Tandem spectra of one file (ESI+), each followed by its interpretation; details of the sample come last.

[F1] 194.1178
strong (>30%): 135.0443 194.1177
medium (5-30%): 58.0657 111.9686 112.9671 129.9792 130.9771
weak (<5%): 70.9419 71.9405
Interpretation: Ion C11H16NO2+, likely [M]+ of C11H16NO2; structure open. It comes off at 8.6 min.
Annotated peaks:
- 58.0657 C3H8N+
- 135.0443 C8H7O2+ (C3H9N lost)
- 194.1177 precursor
Ranked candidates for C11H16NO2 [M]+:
- (4-carboxyphenyl)methyl-trimethylazanium, C[N+](C)(C)Cc1ccc(C(=O)O)cc1, p=50%
- none of these, p=50%

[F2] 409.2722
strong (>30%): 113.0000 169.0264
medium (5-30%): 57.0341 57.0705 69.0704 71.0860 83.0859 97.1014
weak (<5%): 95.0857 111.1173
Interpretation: Ion C20H42O6P+, likely [M+H]+ of C20H41O6P; structure open. It comes off at 8.7 min.
Annotated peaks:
- 57.0341 C3H5O+
- 57.0705 C4H9+
- 69.0704 C5H9+
- 71.0860 C5H11+
- 83.0859 C6H11+
- 95.0857 C7H11+
- 97.1014 C7H13+
- 111.1173 C8H15+
- 113.0000 CH6O4P+
- 169.0264 C4H10O5P+
Ranked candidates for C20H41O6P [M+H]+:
- CCCCCCCCCCCCCCCC1OCC(COP(=O)(O)OC)O1 (in silico), p=19%
- none of these, p=81%

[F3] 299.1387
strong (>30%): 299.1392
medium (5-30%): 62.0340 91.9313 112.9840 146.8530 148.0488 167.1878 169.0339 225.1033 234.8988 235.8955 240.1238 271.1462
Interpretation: Ion formula C17H19N2O3+; adduct and structure open. This scan alone may not settle the call. It comes off at 8.8 min.

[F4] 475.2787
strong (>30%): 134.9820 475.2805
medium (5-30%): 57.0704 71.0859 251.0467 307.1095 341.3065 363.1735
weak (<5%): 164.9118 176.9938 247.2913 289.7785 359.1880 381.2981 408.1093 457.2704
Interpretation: [M+Na]+ of C22H45O7P; a weak lead is CCCCCCCCCCCCCCCCCC(=O)OCC(O)COP(=O)(O)OC or something close to it. It comes off at 8.8 min.
Annotated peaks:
- 57.0704 C4H9+
- 71.0859 C5H11+
- 134.9820 CH5NaO4P+
- 341.3065 C21H41O3+
- 381.2981 C21H42NaO4+ (CH3O3P lost)
- 457.2704 C22H43NaO6P+ (H2O lost)
- 475.2805 precursor
Ranked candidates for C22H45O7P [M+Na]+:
- CCCCCCCCCCCCCCCCCC(=O)OCC(O)COP(=O)(O)OC, p=54%
- none of these, p=46%

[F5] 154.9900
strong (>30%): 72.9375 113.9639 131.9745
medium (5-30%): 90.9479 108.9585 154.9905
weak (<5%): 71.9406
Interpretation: Reads as inorganic or metal-containing ion. It comes off at 8.8 min.

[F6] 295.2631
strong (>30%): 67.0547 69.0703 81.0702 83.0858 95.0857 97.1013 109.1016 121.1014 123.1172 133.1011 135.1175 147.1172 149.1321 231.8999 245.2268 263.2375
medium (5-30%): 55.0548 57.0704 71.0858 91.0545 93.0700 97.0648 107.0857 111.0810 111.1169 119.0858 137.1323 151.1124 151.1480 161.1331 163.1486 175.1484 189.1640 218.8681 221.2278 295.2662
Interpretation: A weak lead: FA 18:1;O methyl ester, C19H36O3, [M+H-H2O]+. It comes off at 8.8 min.
Annotated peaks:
- 55.0548 C4H7+
- 57.0704 C4H9+
- 67.0547 C5H7+
- 69.0703 C5H9+
- 71.0858 C5H11+
- 81.0702 C6H9+
- 83.0858 C6H11+
- 91.0545 C7H7+
- 93.0700 C7H9+
- 95.0857 C7H11+
- 97.0648 C6H9O+
- 97.1013 C7H13+
- 107.0857 C8H11+
- 109.1016 C8H13+
- 111.0810 C7H11O+
- 111.1169 C8H15+
- 119.0858 C9H11+
- 121.1014 C9H13+
- 123.1172 C9H15+
- 133.1011 C10H13+
- 135.1175 C10H15+
- 137.1323 C10H17+
- 147.1172 C11H15+
- 149.1321 C11H17+
- 151.1124 C10H15O+
- 151.1480 C11H19+
- 161.1331 C12H17+
- 163.1486 C12H19+
- 245.2268 C18H29+ (CH6O2 lost)
- 263.2375 C18H31O+ (CH4O lost)
- 295.2662 precursor

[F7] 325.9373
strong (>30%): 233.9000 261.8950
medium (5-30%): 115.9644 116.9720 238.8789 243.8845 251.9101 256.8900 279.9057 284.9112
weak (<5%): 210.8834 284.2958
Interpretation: Reads as inorganic or metal-containing ion. It comes off at 8.9 min.

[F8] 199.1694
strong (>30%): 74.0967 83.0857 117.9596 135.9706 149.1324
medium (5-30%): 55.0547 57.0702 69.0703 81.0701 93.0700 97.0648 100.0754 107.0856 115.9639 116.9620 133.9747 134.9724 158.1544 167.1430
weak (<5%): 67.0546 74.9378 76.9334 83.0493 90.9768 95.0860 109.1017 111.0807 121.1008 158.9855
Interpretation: Ion C12H23O2+, likely [M+H]+ of C12H22O2; structure open. Much of the strong signal is not assigned to this ion. It comes off at 8.9 min.

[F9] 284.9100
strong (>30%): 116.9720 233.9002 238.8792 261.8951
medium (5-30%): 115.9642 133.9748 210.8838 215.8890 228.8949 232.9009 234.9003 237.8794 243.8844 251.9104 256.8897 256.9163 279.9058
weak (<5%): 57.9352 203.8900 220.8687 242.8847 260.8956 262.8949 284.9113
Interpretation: Reads as inorganic or metal-containing ion. It comes off at 9.0 min.

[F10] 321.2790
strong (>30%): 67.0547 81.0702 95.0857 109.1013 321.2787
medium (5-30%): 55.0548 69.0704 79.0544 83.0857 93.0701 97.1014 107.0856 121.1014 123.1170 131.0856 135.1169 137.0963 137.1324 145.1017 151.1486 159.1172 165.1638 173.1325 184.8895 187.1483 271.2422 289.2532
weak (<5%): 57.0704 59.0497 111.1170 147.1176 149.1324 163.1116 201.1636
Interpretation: A weak lead: FA 20:2;O methyl ester, C21H38O3, [M+H-H2O]+. It comes off at 9.0 min.
Annotated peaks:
- 55.0548 C4H7+
- 57.0704 C4H9+
- 59.0497 C3H7O+
- 67.0547 C5H7+
- 69.0704 C5H9+
- 79.0544 C6H7+
- 81.0702 C6H9+
- 83.0857 C6H11+
- 93.0701 C7H9+
- 95.0857 C7H11+
- 97.1014 C7H13+
- 107.0856 C8H11+
- 109.1013 C8H13+
- 111.1170 C8H15+
- 121.1014 C9H13+
- 123.1170 C9H15+
- 131.0856 C10H11+
- 135.1169 C10H15+
- 137.0963 C9H13O+
- 137.1324 C10H17+
- 145.1017 C11H13+
- 149.1324 C11H17+
- 151.1486 C11H19+
- 159.1172 C12H15+
- 165.1638 C12H21+
- 173.1325 C13H17+
- 271.2422 C20H31+ (CH6O2 lost)
- 289.2532 C20H33O+ (CH4O lost)
- 321.2787 precursor

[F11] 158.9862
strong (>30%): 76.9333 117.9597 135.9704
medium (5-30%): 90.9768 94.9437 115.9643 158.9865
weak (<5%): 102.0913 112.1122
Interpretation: Reads as inorganic or metal-containing ion. It comes off at 9.0 min.

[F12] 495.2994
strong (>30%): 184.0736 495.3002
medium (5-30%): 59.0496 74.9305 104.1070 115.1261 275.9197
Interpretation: Low-mass fragments fit 104.1070 C5H14NO+, 59.0496 C3H7O+. Possible markers: 104.1070 (choline). No confident formula. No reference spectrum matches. It comes off at 9.1 min.

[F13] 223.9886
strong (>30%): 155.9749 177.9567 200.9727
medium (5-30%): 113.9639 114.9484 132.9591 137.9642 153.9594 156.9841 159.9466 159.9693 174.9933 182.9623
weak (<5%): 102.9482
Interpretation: Reads as inorganic or metal-containing ion. It comes off at 9.1 min.

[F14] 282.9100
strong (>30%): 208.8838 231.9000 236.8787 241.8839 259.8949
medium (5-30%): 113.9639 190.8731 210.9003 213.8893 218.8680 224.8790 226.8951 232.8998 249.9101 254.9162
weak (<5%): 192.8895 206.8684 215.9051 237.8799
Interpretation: Reads as inorganic or metal-containing ion. It comes off at 9.1 min.

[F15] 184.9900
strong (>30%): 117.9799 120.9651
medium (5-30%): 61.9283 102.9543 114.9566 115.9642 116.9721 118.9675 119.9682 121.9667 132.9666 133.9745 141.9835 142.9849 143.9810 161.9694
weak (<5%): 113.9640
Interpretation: Reads as inorganic or metal-containing ion. It comes off at 9.1 min.

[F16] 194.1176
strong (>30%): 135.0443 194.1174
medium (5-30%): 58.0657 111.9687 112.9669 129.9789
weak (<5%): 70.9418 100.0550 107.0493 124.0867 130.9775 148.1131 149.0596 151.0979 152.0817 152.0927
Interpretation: Ion formula C11H16NO2+; adduct and structure open. This scan alone may not settle the call. It comes off at 9.1 min.
Annotated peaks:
- 58.0657 C3H8N+
- 107.0493 C7H7O+ (C4H9NO lost)
- 135.0443 C8H7O2+ (C3H9N lost)
- 148.1131 C10H14N+ (CH2O2 lost)
- 194.1174 precursor
Ranked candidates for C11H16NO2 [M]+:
- (4-carboxyphenyl)methyl-trimethylazanium, C[N+](C)(C)Cc1ccc(C(=O)O)cc1, p=47%
- none of these, p=53%

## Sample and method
Organism or sample type: Mus musculus
Mass spectrometer: Q Exactive
Sample: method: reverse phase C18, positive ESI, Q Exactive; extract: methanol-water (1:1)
Title: ABX 3D Mouse Plates 1-16
